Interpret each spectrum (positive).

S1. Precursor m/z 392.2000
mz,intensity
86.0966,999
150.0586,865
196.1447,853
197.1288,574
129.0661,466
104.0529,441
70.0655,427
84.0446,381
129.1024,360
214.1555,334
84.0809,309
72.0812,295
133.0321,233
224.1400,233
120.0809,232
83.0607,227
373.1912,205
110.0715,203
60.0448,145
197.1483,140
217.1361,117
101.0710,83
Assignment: Tentative composition C19H27N4O5+. What was isolated is the M+1 isotope of that ion. Elutes at 1.6 min.

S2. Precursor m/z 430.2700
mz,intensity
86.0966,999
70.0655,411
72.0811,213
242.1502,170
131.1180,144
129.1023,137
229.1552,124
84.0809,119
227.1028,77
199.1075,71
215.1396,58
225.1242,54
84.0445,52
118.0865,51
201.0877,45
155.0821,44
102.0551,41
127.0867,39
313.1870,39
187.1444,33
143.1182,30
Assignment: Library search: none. Candidate ion formulas, none certain: C24H36N3O4+ (97% of fragment height). Top candidate: [M+H]+ of C24H35N3O4. If C24H36N3O4+: peaks explained: 242.1502 C11H20N3O3+, 229.1552 C11H21N2O3+, 227.1028 C10H15N2O4+, 225.1242 C11H17N2O3+, 215.1396 C10H19N2O3+, 201.0877 C8H13N2O4+, 199.1075 C9H15N2O3+, 155.0821 C7H11N2O2+, 131.1180 C6H15N2O+, 118.0865 C5H12NO2+, 102.0551 C4H8NO2+, 86.0966 C5H12N+, 84.0809 C5H10N+, 84.0445 C4H6NO+, 72.0811 C4H10N+, 70.0655 C4H8N+. Elutes at 1.6 min.

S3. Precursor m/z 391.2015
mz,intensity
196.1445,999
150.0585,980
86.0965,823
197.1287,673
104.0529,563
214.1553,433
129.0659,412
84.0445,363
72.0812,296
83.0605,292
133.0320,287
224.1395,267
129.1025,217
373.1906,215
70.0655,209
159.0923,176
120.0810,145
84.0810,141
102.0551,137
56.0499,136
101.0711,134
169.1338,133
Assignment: [M+H]+ of C16H30N4O5S; a weak lead is Gln-Leu-Met, CSCCC(NC(=O)C(CC(C)C)NC(=O)C(N)CCC(N)=O)C(=O)O or something close to it. Class: Polypeptides. Elutes at 1.6 min.
Possible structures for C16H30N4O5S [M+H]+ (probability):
  Gln-Leu-Met, CSCCC(NC(=O)C(CC(C)C)NC(=O)C(N)CCC(N)=O)C(=O)O 0.18
  Gln-Ile-Met, CCC(C)C(NC(=O)C(N)CCC(N)=O)C(=O)NC(CCSC)C(=O)O 0.14
  something else 0.68
Annotated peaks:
  373.1906 = C16H29N4O4S+ loss of H2O
  224.1395 = C11H18N3O2+
  214.1553 = C10H20N3O2+
  197.1287 = C10H17N2O2+
  196.1445 = C10H18N3O+
  169.1338 = C9H17N2O+
  159.0923 = C10H11N2+
  150.0585 = C5H12NO2S+
  133.0320 = C5H9O2S+
  129.0659 = C5H9N2O2+
  120.0810 = C8H10N+
  104.0529 = C4H10NS+
  102.0551 = C4H8NO2+
  101.0711 = C4H9N2O+
  86.0965 = C5H12N+
  84.0810 = C5H10N+
  84.0445 = C4H6NO+
  83.0605 = C4H7N2+
  72.0812 = C4H10N+
  70.0655 = C4H8N+
  56.0499 = C3H6N+

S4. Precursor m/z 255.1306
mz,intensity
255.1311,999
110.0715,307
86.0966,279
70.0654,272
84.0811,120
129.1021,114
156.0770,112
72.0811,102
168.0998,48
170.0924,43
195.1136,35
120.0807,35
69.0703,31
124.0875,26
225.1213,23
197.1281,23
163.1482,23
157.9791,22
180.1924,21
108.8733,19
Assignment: C10H20N2NaO4+; most likely C10H20N2O4 as [M+Na]+. No structure assigned. Another ion of the same compound would help confirm this. Elutes at 1.6 min.
Annotated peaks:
  255.1311 = C10H20N2NaO4+ precursor
  225.1213 = C9H18N2NaO3+ loss of CH2O
  197.1281 = C10H17N2O2+ loss of H3NaO2
  195.1136 = C10H15N2O2+ loss of H5NaO2
  168.0998 = C7H15NNaO2+ loss of C3H5NO2
  120.0807 = C8H10N+
  86.0966 = C5H12N+
  84.0811 = C5H10N+
  72.0811 = C4H10N+
  70.0654 = C4H8N+
  69.0703 = C5H9+

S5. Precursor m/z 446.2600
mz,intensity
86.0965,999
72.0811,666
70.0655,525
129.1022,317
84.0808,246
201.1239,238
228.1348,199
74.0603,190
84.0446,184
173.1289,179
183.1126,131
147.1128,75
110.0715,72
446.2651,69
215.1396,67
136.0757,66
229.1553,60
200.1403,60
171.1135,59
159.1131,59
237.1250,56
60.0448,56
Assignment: C19H36N5O7+; most likely C19H35N5O7 as [M+H]+. No structure assigned. This scan alone may not settle the call. Elutes at 1.6 min.
Possible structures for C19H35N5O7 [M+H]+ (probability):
  CC(C)CC(NC(=O)C(CO)NC(=O)C(CCC(N)=O)NC(=O)C(N)C(C)C)C(=O)O (in silico) 0.08
  CCC(C)C(NC(=O)C(CO)NC(=O)C(CCC(N)=O)NC(=O)C(N)C(C)C)C(=O)O (in silico) 0.04
  something else 0.88
Annotated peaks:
  446.2651 = C19H36N5O7+ precursor
  229.1553 = C11H21N2O3+
  228.1348 = C10H18N3O3+
  215.1396 = C10H19N2O3+
  201.1239 = C9H17N2O3+
  200.1403 = C9H18N3O2+
  183.1126 = C9H15N2O2+
  173.1289 = C8H17N2O2+
  171.1135 = C8H15N2O2+
  159.1131 = C7H15N2O2+
  147.1128 = C6H15N2O2+
  136.0757 = C8H10NO+
  110.0715 = C5H8N3+
  86.0965 = C5H12N+
  84.0808 = C5H10N+
  84.0446 = C4H6NO+
  74.0603 = C3H8NO+
  72.0811 = C4H10N+
  70.0655 = C4H8N+
  60.0448 = C2H6NO+

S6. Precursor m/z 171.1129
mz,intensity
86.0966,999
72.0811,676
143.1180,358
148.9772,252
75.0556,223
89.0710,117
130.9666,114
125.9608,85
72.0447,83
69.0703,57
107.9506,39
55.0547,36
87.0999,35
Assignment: C8H15N2O2+; most likely C8H14N2O2 as [M+H]+. No structure assigned. Elutes at 1.6 min.
Possible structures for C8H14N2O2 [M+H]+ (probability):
  2-methyl-5-propan-2-yl-2,5-dihydropyrazine-3,6-diol, CC1N=C(O)C(C(C)C)N=C1O 0.13
  3-(2-methylpropyl)piperazine-2,5-dione, CC(C)CC1NC(=O)CNC1=O 0.04
  something else 0.83
Annotated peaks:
  143.1180 = C7H15N2O+ loss of CO
  89.0710 = C3H9N2O+ loss of C5H6O
  86.0966 = C5H12N+ loss of C3H3NO2
  75.0556 = C2H7N2O+ loss of C6H8O
  72.0811 = C4H10N+ loss of C4H5NO2
  72.0447 = C3H6NO+ loss of C5H9NO
  69.0703 = C5H9+

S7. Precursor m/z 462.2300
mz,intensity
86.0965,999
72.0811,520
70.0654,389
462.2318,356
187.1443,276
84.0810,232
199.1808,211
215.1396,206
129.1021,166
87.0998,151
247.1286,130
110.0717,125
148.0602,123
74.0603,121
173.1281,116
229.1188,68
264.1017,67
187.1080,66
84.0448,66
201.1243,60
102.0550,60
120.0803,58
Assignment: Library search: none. Formula: undetermined. Small ions: 120.0803 C8H10N+, 102.0550 C4H8NO2+, 86.0965 C5H12N+, 84.0810 C5H10N+, 84.0448 C4H6NO+, 74.0603 C3H8NO+, 72.0811 C4H10N+, 70.0654 C4H8N+. Commonly read as 86.0965 (leucine or isoleucine immonium), 84.0810 (lysine or pipecolate immonium), 70.0654 (proline immonium), though other structures fit. Elutes at 1.6 min.

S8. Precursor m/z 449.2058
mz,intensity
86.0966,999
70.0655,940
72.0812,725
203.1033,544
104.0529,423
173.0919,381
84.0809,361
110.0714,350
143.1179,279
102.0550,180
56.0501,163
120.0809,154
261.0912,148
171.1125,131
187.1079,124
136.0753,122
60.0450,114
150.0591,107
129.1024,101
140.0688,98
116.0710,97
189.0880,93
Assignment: Tentative composition C18H33N4O7S+. This scan alone may not settle the call. Elutes at 1.6 min.
Annotated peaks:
  261.0912 = C10H17N2O4S+
  203.1033 = C8H15N2O4+
  189.0880 = C7H13N2O4+
  187.1079 = C8H15N2O3+
  173.0919 = C7H13N2O3+
  171.1125 = C8H15N2O2+
  150.0591 = C5H12NO2S+
  143.1179 = C7H15N2O+
  136.0753 = C8H10NO+
  120.0809 = C8H10N+
  116.0710 = C5H10NO2+
  110.0714 = C5H8N3+
  104.0529 = C4H10NS+
  102.0550 = C4H8NO2+
  86.0966 = C5H12N+
  84.0809 = C5H10N+
  72.0812 = C4H10N+
  70.0655 = C4H8N+
  60.0450 = C2H6NO+
  56.0501 = C3H6N+

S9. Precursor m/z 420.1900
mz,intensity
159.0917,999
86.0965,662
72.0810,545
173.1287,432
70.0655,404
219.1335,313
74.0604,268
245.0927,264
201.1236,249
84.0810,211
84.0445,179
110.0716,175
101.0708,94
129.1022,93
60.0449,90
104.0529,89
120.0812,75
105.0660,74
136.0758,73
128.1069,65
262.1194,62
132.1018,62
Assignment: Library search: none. Formula: undetermined. Small ions: 173.1287 C8H17N2O2+, 159.0917 C10H11N2+, 136.0758 C8H10NO+, 132.1018 C6H14NO2+, 128.1069 C7H14NO+, 120.0812 C8H10N+, 105.0660 C3H9N2O2+, 101.0708 C4H9N2O+, 86.0965 C5H12N+, 84.0810 C5H10N+, 84.0445 C4H6NO+, 74.0604 C3H8NO+, 72.0810 C4H10N+, 70.0655 C4H8N+, 60.0449 C2H6NO+. Commonly read as 159.0917 (tryptophan immonium), 86.0965 (leucine or isoleucine immonium), 84.0810 (lysine or pipecolate immonium), though other structures fit. Elutes at 1.6 min.

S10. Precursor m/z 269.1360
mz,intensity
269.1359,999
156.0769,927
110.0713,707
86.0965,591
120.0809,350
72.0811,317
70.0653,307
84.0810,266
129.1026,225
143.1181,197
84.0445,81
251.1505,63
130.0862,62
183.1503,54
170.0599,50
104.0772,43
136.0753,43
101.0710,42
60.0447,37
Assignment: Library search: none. Candidate ion formulas, none certain: C10H17N6O3+ (88% of fragment height). Small ions: 156.0769 C6H10N3O2+, 143.1181 C7H15N2O+, 130.0862 C6H12NO2+, 120.0809 C8H10N+, 110.0713 C5H8N3+, 86.0965 C5H12N+, 84.0810 C5H10N+, 84.0445 C4H6NO+, 72.0811 C4H10N+, 70.0653 C4H8N+. Commonly read as 120.0809 (phenylalanine immonium), 110.0713 (histidine immonium), 86.0965 (leucine or isoleucine immonium), though other structures fit. Elutes at 1.7 min.

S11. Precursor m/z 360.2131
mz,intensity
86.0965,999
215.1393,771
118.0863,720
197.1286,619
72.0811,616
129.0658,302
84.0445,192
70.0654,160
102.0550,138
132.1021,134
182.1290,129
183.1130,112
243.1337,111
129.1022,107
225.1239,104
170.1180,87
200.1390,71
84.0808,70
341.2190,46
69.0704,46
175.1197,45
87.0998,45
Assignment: [M+H]+ of C16H29N3O6; a weak lead is Glu-Ile-Val, CCC(C)C(NC(=O)C(N)CCC(=O)O)C(=O)NC(C(=O)O)C(C)C or something close to it. Class: Polypeptides. Elutes at 1.7 min.
Possible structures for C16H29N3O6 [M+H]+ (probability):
  Glu-Ile-Val, CCC(C)C(NC(=O)C(N)CCC(=O)O)C(=O)NC(C(=O)O)C(C)C 0.34
  Glu-Leu-Val, CC(C)CC(NC(=O)C(N)CCC(=O)O)C(=O)NC(C(=O)O)C(C)C 0.09
  something else 0.57
Annotated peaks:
  243.1337 = C11H19N2O4+
  225.1239 = C11H17N2O3+
  215.1393 = C10H19N2O3+
  200.1390 = C9H18N3O2+
  197.1286 = C10H17N2O2+
  183.1130 = C9H15N2O2+
  182.1290 = C9H16N3O+
  170.1180 = C9H16NO2+
  132.1021 = C6H14NO2+
  129.0658 = C5H9N2O2+
  118.0863 = C5H12NO2+
  102.0550 = C4H8NO2+
  86.0965 = C5H12N+
  84.0808 = C5H10N+
  84.0445 = C4H6NO+
  72.0811 = C4H10N+
  70.0654 = C4H8N+
  69.0704 = C5H9+

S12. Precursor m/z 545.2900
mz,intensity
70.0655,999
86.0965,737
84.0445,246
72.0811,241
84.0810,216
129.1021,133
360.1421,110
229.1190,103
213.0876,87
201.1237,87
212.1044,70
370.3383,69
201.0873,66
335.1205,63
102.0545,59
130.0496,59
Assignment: Tentative composition C23H41N6O9+. This scan alone may not settle the call. Elutes at 1.7 min.
Annotated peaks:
  360.1421 = C16H24O9+•
  335.1205 = C11H19N4O8+
  201.1237 = C9H17N2O3+
  201.0873 = C8H13N2O4+
  130.0496 = C5H8NO3+
  102.0545 = C4H8NO2+
  86.0965 = C5H12N+
  84.0810 = C5H10N+
  84.0445 = C4H6NO+
  72.0811 = C4H10N+
  70.0655 = C4H8N+

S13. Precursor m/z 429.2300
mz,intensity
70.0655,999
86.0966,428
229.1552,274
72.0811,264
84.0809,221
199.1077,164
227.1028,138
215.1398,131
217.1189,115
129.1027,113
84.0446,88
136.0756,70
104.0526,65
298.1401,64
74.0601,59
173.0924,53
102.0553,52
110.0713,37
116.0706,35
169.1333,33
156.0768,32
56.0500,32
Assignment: Tentative composition C17H34N4NaO7+. Another ion of the same compound would help confirm this. Elutes at 1.7 min.
Annotated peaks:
  229.1552 = C11H21N2O3+
  227.1028 = C10H15N2O4+
  217.1189 = C9H17N2O4+
  215.1398 = C10H19N2O3+
  199.1077 = C9H15N2O3+
  173.0924 = C7H13N2O3+
  136.0756 = C8H10NO+
  102.0553 = C4H8NO2+
  86.0966 = C5H12N+
  84.0809 = C5H10N+
  84.0446 = C4H6NO+
  74.0601 = C3H8NO+
  72.0811 = C4H10N+
  70.0655 = C4H8N+

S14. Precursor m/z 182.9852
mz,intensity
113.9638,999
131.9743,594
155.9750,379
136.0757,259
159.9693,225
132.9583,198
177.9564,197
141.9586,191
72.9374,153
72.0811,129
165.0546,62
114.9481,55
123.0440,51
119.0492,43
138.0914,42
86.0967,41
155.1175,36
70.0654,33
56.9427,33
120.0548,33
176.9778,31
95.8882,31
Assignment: Reads as inorganic or metal-containing ion. Elutes at 1.7 min.

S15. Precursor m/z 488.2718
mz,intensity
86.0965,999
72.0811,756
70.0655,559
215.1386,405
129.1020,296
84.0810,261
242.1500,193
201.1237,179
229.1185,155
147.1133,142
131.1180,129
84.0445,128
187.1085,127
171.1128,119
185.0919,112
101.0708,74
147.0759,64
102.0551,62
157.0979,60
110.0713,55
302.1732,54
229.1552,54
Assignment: Tentative composition C21H38N5O8+. Elutes at 1.7 min.
Annotated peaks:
  242.1500 = C11H20N3O3+
  229.1552 = C11H21N2O3+
  229.1185 = C10H17N2O4+
  215.1386 = C10H19N2O3+
  201.1237 = C9H17N2O3+
  187.1085 = C8H15N2O3+
  185.0919 = C8H13N2O3+
  171.1128 = C8H15N2O2+
  157.0979 = C7H13N2O2+
  147.1133 = C6H15N2O2+
  147.0759 = C5H11N2O3+
  131.1180 = C6H15N2O+
  110.0713 = C5H8N3+
  102.0551 = C4H8NO2+
  101.0708 = C4H9N2O+
  86.0965 = C5H12N+
  84.0810 = C5H10N+
  84.0445 = C4H6NO+
  72.0811 = C4H10N+
  70.0655 = C4H8N+

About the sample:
Sample origin: Mus musculus
Acquired on: Q Exactive
Method: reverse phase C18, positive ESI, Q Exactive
Extract: methanol-water (1:1)
Study: ABX 3D Mouse Plates 1-16
MassIVE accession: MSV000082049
